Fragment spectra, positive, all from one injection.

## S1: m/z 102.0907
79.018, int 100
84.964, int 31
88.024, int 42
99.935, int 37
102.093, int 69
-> Ion formula probably C5H12NO+. A better scan would help confirm this. Some main peaks are unassigned, so the spectrum may be mixed. tR 1.2 min.

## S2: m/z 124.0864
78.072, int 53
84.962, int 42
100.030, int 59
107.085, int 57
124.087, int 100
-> Ion formula probably C6H10N3+. tR 1.6 min.

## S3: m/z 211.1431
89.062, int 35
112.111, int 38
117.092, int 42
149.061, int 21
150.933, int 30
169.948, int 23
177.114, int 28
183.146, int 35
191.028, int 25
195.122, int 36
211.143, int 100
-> Ion formula probably C11H19N2O2+. A better scan would help confirm this. tR 1.6 min.

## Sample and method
Organism or sample type: Homo sapiens
Acquired on: maXis
Time: week 6
Clinical group: healthy
Material: skin swab, Armpit
Treatment: common beauty products applied
Method: C18 positive ESI, maXis Q-TOF
Dataset: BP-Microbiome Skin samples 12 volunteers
